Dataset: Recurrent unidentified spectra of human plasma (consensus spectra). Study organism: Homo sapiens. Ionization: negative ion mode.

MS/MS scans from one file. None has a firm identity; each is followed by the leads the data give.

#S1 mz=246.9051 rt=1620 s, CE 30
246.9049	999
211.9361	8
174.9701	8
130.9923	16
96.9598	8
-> Reads as inorganic or metal-containing ion. Estimated probability 0.65.

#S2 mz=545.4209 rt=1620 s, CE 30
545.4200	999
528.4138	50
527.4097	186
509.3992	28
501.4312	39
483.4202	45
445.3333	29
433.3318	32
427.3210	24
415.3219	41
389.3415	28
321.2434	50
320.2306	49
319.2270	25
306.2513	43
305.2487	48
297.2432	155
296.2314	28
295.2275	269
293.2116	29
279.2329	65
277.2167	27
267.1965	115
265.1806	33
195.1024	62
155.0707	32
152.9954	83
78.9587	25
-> A weak lead: FA 34:5;O3, C34H58O5, [M-H]-. Estimated probability 0.72.
Peaks:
155.0707 C8H11O3-
195.1024 C11H15O3-
265.1806 C16H25O3-
267.1965 C16H27O3-
277.2167 C18H29O2-
279.2329 C18H31O2-
293.2116 C18H29O3-
295.2275 C18H31O3-
297.2432 C18H33O3-
305.2487 C20H33O2-
319.2270 C20H31O3-
321.2434 C20H33O3-
389.3415 C26H45O2-
415.3219 C27H43O3-
427.3210 C28H43O3-
433.3318 C27H45O4-
445.3333 C28H45O4-
483.4202 C33H55O2- (CH2O3 lost)
501.4312 C33H57O3- (CO2 lost)
509.3992 C34H53O3- (2 H2O lost)
527.4097 C34H55O4- (H2O lost)
545.4200 C34H57O5- (precursor)

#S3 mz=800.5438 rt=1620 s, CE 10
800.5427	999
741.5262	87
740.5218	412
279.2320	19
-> A weak lead: PE 36:3, C41H76NO8P, [M+CH3COO]-. Estimated probability 0.65.
Peaks:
279.2320 C18H31O2-
740.5218 C41H75NO8P- (C2H4O2 lost)
800.5427 C43H79NO10P- (precursor)

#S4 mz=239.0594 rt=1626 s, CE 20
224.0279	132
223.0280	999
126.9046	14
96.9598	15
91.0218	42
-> Tentative formulas, best first: C8H15O6S-, score 0.79; C11H12ClN2O2-, score 0.20. If right, neutral C8H16O6S, [M-H]-. Assuming C8H15O6S-: main product ions: 223.0280 C7H11O6S-, 91.0218 C3H7OS-. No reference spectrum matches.

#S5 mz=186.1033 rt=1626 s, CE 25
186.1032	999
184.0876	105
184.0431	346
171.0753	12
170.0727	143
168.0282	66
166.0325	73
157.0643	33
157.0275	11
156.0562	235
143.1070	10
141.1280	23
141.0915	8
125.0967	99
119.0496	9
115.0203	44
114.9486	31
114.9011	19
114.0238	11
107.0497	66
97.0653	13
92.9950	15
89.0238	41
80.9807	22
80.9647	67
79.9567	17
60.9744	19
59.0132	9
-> Low-mass fragments fit 156.0562 C9H6N3-, 125.0967 C8H13O-. Formula: undetermined. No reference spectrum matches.

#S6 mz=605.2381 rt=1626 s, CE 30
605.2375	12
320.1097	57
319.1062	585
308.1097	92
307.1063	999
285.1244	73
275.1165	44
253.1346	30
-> Tentative formulas, best first: C26H41N2O12S-, score 0.19. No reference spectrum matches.

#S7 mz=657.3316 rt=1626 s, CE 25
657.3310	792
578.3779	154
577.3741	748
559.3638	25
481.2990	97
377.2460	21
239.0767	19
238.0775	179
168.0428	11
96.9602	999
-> Tentatively CC(C)C(CCC(C)C1CCC2C3CC=C4CC(OS(=O)(=O)O)CCC4(C)C3CCC12C)OC1OC(C(=O)O)C(O)C(O)C1O or a related isomer (C33H54O11S, [M-H]-). Likely class: Steroids and steroid derivatives. Estimated probability 0.51.
Peaks:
96.9602 HO4S-
238.0775 C19H10-•
481.2990 C27H45O5S-
577.3741 C33H53O8- (SO3 lost)
657.3310 C33H53O11S- (precursor)
Possible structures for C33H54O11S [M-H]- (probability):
CC(C)CCCC(C)C1CCC2C3CC(OS(=O)(=O)O)C4CC(OC5OC(C(=O)O)C(O)C(O)C5O)CCC4(C)C3=CCC12C (in silico): 0.13
CC(C)C(CCC(C)C1CCC2C3CC=C4CC(OS(=O)(=O)O)CCC4(C)C3CCC12C)OC1OC(C(=O)O)C(O)C(O)C1O: 0.11
something else: 0.76

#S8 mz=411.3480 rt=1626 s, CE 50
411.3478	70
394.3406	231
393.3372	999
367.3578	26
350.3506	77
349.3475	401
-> Ion C25H47O4-, likely [M-H]- of C25H48O4; structure open. Likely class: Fatty Acyls. Estimated probability 0.99.
Peaks:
349.3475 C24H45O- (CH2O3 lost)
393.3372 C25H45O3- (H2O lost)
411.3478 C25H47O4- (precursor)
Possible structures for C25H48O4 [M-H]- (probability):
Pentacosanedioic acid, O=C(O)CCCCCCCCCCCCCCCCCCCCCCCC(=O)O: 0.10
something else: 0.90

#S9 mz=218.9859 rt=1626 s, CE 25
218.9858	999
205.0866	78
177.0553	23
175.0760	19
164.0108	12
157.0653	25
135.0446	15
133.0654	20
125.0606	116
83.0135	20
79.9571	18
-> Formula: undetermined. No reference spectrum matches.

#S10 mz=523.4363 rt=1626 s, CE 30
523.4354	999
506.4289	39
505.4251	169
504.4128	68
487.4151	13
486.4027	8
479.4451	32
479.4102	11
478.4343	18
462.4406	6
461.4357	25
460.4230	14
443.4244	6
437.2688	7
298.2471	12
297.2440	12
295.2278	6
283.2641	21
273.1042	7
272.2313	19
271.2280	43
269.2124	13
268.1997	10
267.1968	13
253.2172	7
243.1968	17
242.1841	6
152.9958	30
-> Ion formula probably C32H59O5-. Estimated probability 0.84.
Peaks:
243.1968 C14H27O3-
253.2172 C16H29O2-
267.1968 C16H27O3-
269.2124 C16H29O3-
271.2280 C16H31O3-
283.2641 C18H35O2-
297.2440 C18H33O3-
461.4357 C31H57O2- (CH2O3 lost)
479.4102 C30H55O4- (C2H4O lost)
479.4451 C31H59O3- (CO2 lost)
487.4151 C32H55O3- (2 H2O lost)
505.4251 C32H57O4- (H2O lost)
523.4354 C32H59O5- (precursor)

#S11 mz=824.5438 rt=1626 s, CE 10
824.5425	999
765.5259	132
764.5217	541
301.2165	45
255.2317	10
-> Ion formula C45H79NO10P-; adduct and structure open. Likely class: Glycerophospholipids. Estimated probability 1.00.
Peaks:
301.2165 C20H29O2-
764.5217 C43H75NO8P- (C2H4O2 lost)
824.5425 C45H79NO10P- (precursor)

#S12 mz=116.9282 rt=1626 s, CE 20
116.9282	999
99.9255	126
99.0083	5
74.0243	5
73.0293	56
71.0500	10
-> Formula: undetermined. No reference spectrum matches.

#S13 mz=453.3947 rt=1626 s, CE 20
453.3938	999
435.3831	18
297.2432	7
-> Ion C28H53O4-, likely [M-H]- of C28H54O4; structure open. Likely class: Fatty Acyls. A better scan would help confirm this. Estimated probability 0.91.
Peaks:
297.2432 C18H33O3-
435.3831 C28H51O3- (H2O lost)
453.3938 C28H53O4- (precursor)

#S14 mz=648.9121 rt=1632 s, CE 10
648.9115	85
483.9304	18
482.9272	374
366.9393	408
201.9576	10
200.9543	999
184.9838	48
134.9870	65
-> Reads as inorganic or metal-containing ion. Estimated probability 0.80.

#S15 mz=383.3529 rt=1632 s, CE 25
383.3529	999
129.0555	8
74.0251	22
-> Ion formula C24H47O3-; adduct and structure open. A better scan would help confirm this.
